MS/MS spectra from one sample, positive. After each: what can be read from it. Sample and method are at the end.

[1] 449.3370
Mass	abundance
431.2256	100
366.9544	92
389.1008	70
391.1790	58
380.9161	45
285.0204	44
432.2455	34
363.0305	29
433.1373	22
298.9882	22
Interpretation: Ion formula probably C26H45N2O4+. This scan alone may not settle the call. Some main peaks are unassigned, so the spectrum may be mixed. Eluted at 33.4 min.

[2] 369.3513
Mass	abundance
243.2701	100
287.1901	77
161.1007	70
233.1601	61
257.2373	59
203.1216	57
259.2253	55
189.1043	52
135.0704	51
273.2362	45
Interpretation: Composition C27H45+; not identified further. This scan alone may not settle the call. Some main peaks are unassigned, so the spectrum may be mixed. Eluted at 33.4 min.

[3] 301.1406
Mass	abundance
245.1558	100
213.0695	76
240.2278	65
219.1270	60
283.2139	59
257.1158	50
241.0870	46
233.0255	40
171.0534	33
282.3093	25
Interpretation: Ion formula probably C16H22NaO4+. This scan alone may not settle the call. Eluted at 33.4 min.

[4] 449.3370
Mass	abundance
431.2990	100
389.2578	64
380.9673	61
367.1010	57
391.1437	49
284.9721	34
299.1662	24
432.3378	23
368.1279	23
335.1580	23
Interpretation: Ion formula probably C26H45N2O4+. This scan alone may not settle the call. Some main peaks are unassigned, so the spectrum may be mixed. Eluted at 33.5 min.

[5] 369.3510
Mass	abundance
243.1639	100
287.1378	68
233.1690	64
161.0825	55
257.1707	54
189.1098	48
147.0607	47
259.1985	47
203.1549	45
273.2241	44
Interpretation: Composition C27H45+; not identified further. This scan alone may not settle the call. Some main peaks are unassigned, so the spectrum may be mixed. Eluted at 33.6 min.

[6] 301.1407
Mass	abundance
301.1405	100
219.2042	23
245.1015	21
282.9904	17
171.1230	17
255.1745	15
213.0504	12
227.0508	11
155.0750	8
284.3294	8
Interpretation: Ion formula probably C16H22NaO4+. This scan alone may not settle the call. Eluted at 33.8 min.

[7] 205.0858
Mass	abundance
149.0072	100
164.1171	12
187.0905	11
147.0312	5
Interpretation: Ion formula probably C12H13O3+. This scan alone may not settle the call. Some main peaks are unassigned, so the spectrum may be mixed. Eluted at 33.9 min.

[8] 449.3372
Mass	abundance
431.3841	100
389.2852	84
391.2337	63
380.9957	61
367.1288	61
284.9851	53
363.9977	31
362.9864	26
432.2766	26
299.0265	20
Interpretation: Ion formula probably C26H45N2O4+. This scan alone may not settle the call. Some main peaks are unassigned, so the spectrum may be mixed. Eluted at 33.9 min.

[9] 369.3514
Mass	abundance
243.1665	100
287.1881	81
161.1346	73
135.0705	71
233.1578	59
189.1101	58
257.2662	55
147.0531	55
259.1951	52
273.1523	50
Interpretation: Composition C27H45+; not identified further. This scan alone may not settle the call. Some main peaks are unassigned, so the spectrum may be mixed. Eluted at 33.9 min.

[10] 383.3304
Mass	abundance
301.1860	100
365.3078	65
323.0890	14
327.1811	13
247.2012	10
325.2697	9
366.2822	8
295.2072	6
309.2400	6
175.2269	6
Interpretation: Ion formula probably C27H43O+. This scan alone may not settle the call. Some main peaks are unassigned, so the spectrum may be mixed. Eluted at 33.9 min.

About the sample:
Organism: Homo sapiens
Mass spectrometer: LTQ Velos ETD
Material: blood plasma
Method: LC-MS/MS lipidomics, positive mode
Clinical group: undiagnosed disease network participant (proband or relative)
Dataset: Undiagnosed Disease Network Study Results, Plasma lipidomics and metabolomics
